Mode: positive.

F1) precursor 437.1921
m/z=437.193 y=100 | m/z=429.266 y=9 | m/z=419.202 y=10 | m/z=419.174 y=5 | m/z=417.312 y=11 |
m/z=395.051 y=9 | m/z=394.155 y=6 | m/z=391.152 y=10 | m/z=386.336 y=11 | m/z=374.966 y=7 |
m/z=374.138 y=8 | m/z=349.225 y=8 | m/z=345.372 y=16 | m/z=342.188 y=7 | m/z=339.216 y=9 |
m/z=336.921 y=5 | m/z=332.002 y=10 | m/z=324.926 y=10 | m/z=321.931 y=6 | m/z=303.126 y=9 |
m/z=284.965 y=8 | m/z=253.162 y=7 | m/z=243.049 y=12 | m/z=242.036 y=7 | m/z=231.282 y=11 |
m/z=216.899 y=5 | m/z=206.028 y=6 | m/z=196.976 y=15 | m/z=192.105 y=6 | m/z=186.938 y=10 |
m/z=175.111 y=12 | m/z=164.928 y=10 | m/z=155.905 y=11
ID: Ion formula probably C24H30NaO6+. A better scan would help confirm this. RT 366 s.

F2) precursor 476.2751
m/z=474.245 y=16 | m/z=437.884 y=10 | m/z=434.236 y=17 | m/z=433.232 y=100 ion=C19H39NaO7P+ | m/z=432.187 y=12 |
m/z=416.223 y=11 | m/z=415.221 y=43 ion=C19H37NaO6P+ | m/z=407.162 y=12 | m/z=405.175 y=12 | m/z=400.427 y=13 |
m/z=382.984 y=16 | m/z=369.126 y=9 | m/z=365.123 y=14 | m/z=354.266 y=11 | m/z=353.268 y=39 |
m/z=349.129 y=10 | m/z=338.173 y=10 ion=C14H29NO6P+ | m/z=324.121 y=14 | m/z=315.281 y=10 | m/z=314.268 y=14 ion=C18H36NO3+ |
m/z=313.273 y=38 ion=C19H37O3+ | m/z=312.921 y=12 | m/z=305.886 y=12 | m/z=303.720 y=13 | m/z=271.125 y=11 |
m/z=261.172 y=9 | m/z=245.989 y=13 | m/z=195.002 y=22 ion=C3H9NaO6P+ | m/z=155.189 y=12 | m/z=145.996 y=13 |
m/z=137.130 y=10 | m/z=137.083 y=15 ion=C8H11NO+• | m/z=120.965 y=10 | m/z=109.098 y=14 | m/z=107.085 y=15 ion=C8H11+ |
m/z=95.086 y=12 ion=C7H11+
ID: Probably LPE 16:0, C21H44NO7P, as [M+Na]+. RT 404 s.

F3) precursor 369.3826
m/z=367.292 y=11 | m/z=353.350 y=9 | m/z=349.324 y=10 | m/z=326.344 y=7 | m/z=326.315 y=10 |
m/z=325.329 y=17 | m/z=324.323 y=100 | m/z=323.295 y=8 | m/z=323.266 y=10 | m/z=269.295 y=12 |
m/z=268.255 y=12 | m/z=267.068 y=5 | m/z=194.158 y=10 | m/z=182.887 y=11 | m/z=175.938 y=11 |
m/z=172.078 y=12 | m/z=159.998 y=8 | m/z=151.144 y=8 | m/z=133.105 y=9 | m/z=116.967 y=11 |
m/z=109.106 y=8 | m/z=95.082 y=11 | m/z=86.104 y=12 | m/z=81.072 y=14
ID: The ion is C23H49N2O+. A better scan would help confirm this. RT 503 s.

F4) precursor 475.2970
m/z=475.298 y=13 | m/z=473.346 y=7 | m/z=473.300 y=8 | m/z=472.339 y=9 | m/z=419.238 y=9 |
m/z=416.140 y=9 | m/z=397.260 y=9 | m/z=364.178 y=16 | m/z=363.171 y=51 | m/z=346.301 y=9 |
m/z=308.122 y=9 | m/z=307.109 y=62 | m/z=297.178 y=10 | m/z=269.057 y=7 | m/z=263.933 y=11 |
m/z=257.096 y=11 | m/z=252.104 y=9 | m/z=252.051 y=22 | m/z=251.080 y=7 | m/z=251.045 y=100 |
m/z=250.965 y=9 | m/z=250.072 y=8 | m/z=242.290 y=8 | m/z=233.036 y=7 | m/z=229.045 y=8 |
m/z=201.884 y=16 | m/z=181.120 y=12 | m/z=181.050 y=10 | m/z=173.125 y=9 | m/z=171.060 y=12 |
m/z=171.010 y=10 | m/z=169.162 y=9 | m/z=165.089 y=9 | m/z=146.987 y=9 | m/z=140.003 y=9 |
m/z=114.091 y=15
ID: Ion formula probably C28H44O4P+. RT 519 s.

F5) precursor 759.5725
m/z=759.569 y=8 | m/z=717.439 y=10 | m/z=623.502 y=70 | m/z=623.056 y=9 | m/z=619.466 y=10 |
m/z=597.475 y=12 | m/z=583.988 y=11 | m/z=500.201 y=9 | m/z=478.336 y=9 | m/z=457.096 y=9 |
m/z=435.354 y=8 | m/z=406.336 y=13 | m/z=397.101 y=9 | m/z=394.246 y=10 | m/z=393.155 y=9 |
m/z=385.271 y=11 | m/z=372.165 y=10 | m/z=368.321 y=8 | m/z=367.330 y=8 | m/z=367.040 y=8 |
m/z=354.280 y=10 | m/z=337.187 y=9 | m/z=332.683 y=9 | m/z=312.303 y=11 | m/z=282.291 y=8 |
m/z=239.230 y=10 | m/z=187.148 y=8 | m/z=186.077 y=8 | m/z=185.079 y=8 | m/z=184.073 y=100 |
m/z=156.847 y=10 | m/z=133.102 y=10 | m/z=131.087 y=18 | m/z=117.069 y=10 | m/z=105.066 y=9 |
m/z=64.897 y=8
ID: Ion formula probably C42H81NO8P+. The selected precursor is its M+1 isotope peak. RT 539 s.

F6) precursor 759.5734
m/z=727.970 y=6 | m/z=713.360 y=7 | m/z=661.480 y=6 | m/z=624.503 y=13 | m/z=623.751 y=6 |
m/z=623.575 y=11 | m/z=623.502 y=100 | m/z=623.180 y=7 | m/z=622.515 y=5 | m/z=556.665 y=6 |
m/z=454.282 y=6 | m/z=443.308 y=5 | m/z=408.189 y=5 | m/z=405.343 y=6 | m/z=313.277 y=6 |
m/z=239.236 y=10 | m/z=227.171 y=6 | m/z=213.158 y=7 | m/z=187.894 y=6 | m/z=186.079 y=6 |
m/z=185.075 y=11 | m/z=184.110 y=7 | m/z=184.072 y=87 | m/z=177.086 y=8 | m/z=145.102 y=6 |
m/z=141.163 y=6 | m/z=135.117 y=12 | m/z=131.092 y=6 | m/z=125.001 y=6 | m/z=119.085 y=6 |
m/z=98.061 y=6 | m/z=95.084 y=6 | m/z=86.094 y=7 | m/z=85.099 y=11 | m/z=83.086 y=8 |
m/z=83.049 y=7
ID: Ion formula probably C42H81NO8P+. The selected precursor is its M+1 isotope peak. RT 552 s.

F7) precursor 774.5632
m/z=774.570 y=21 ion=precursor | m/z=771.459 y=8 | m/z=731.510 y=9 | m/z=731.466 y=9 | m/z=719.468 y=7 |
m/z=718.439 y=10 | m/z=688.891 y=8 | m/z=676.638 y=8 | m/z=653.483 y=8 | m/z=649.449 y=8 |
m/z=636.525 y=11 ion=C39H73O4P+• | m/z=623.500 y=9 | m/z=608.519 y=8 ion=C37H71NO3P+ | m/z=593.445 y=8 | m/z=574.549 y=9 |
m/z=433.329 y=7 ion=C27H45O4+ | m/z=418.979 y=8 | m/z=414.272 y=8 | m/z=387.299 y=8 | m/z=386.274 y=7 |
m/z=385.270 y=7 ion=C18H42O6P+ | m/z=369.271 y=8 | m/z=299.292 y=8 | m/z=275.070 y=8 | m/z=249.170 y=13 ion=C12H25O5+ |
m/z=249.114 y=10 | m/z=199.139 y=10 | m/z=189.125 y=8 | m/z=186.075 y=10 | m/z=184.073 y=100 ion=C5H15NO4P+ |
m/z=166.063 y=7 ion=C5H13NO3P+ | m/z=146.984 y=13 ion=C4H4O4P+ | m/z=134.994 y=13 | m/z=124.994 y=9 | m/z=123.042 y=7 |
m/z=90.900 y=10
ID: C42H81NO9P+; most likely C42H80NO9P as [M+H]+. No structure assigned. Likely class: Glycerophospholipids. RT 563 s.

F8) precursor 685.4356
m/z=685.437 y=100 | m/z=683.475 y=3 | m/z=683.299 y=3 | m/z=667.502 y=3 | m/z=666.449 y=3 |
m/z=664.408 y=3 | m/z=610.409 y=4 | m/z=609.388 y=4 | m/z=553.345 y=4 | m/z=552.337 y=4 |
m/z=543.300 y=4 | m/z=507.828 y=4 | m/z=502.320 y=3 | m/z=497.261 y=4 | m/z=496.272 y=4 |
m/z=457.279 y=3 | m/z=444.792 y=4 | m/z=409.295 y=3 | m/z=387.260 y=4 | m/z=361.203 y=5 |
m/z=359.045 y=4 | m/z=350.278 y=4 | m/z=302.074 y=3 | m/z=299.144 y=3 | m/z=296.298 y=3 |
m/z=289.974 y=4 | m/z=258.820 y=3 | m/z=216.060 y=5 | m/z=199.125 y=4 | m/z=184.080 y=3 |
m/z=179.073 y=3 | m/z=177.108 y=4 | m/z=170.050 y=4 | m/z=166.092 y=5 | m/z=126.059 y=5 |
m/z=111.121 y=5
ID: The ion is C42H63NaO4P+. This ion alone may not settle the call. RT 571 s.

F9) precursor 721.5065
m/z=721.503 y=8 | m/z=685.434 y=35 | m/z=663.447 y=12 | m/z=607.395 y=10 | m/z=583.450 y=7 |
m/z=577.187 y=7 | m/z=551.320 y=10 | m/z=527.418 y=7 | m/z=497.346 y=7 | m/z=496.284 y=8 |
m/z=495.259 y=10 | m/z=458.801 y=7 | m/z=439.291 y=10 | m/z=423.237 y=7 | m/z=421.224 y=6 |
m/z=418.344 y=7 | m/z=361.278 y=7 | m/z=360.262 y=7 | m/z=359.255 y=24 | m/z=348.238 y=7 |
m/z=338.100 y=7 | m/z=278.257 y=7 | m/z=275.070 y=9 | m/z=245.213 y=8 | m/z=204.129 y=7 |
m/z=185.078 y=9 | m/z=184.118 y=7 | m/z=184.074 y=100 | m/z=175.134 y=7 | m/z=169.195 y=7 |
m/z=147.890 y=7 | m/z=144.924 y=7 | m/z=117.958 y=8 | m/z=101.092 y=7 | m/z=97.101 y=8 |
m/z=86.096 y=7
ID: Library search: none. No formula scored well. Small ions: 169.195 C12H25+, 97.101 C7H13+, 86.096 C5H12N+. RT 576 s.

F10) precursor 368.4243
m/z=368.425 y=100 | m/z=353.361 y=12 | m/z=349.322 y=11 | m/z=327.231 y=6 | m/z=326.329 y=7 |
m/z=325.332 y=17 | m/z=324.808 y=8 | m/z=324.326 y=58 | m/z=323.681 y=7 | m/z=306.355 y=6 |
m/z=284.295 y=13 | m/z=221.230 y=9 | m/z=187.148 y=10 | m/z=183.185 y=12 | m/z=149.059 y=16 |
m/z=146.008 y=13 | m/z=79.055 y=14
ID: Ion formula probably C25H54N+. A better scan would help confirm this. Some main peaks are unassigned, so the spectrum may be mixed. RT 591 s.

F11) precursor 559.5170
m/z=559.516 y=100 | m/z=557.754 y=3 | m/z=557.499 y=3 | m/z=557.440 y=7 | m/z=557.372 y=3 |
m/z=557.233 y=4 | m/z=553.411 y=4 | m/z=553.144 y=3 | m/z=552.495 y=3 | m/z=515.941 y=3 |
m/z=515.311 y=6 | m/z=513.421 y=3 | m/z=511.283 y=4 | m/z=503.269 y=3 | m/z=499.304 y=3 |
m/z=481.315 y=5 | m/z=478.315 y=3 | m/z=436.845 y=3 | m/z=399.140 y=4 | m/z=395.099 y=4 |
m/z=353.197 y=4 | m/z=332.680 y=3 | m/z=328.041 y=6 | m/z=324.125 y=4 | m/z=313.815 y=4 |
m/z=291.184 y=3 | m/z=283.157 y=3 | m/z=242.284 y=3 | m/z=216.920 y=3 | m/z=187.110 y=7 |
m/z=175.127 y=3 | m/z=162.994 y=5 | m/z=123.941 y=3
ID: Ion formula probably C34H68N2NaO2+. This ion alone may not settle the call. RT 636 s.

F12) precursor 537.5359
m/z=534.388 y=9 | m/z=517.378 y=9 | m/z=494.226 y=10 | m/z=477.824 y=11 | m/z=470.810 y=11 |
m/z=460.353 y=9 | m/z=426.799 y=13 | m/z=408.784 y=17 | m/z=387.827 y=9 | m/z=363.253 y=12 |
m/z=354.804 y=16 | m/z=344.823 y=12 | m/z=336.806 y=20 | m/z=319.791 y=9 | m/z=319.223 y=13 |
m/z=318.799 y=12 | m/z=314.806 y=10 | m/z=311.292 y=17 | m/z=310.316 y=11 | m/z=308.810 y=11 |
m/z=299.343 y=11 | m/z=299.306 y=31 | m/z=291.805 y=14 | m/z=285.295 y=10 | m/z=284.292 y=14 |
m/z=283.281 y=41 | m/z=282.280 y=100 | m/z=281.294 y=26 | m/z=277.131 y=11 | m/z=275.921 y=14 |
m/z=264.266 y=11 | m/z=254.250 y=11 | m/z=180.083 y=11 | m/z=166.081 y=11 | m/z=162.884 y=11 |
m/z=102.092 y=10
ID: Ion formula probably C34H69N2O2+. Some main peaks are unassigned, so the spectrum may be mixed. RT 637 s.

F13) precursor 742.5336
m/z=703.596 y=10 | m/z=703.476 y=12 | m/z=602.519 y=25 | m/z=601.517 y=59 ion=C39H69O4+ | m/z=599.845 y=9 |
m/z=599.508 y=16 | m/z=598.157 y=12 | m/z=591.353 y=11 | m/z=501.325 y=10 | m/z=498.454 y=9 ion=C30H60NO4+ |
m/z=481.243 y=9 | m/z=479.331 y=10 ion=C28H48O4P+ | m/z=360.265 y=9 ion=C19H39NO3P+ | m/z=341.170 y=11 | m/z=326.774 y=9 |
m/z=314.278 y=9 | m/z=308.292 y=10 | m/z=304.975 y=11 | m/z=265.245 y=9 | m/z=244.162 y=10 |
m/z=233.170 y=11 | m/z=187.118 y=9 | m/z=186.097 y=10 | m/z=186.078 y=9 | m/z=185.076 y=9 |
m/z=184.073 y=100 ion=C5H15NO4P+ | m/z=176.993 y=12 | m/z=166.101 y=10 | m/z=165.170 y=12 | m/z=164.157 y=9 |
m/z=148.083 y=9 | m/z=137.132 y=10 ion=C10H17+ | m/z=117.091 y=12 ion=C6H13O2+ | m/z=109.097 y=9 | m/z=97.099 y=9 |
m/z=87.046 y=10
ID: Ion formula probably C41H77NO8P+. Likely class: Glycerophospholipids. RT 651 s.

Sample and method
Species: Mus musculus
MS platform: maXis
Sample metadata: sex: female; health: healthy; method: extraction ethanol-water (9:1); C18 positive ESI; genotype: germ free; extract: ethanol-water (9:1)
Study: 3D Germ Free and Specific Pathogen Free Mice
Tags: mouse
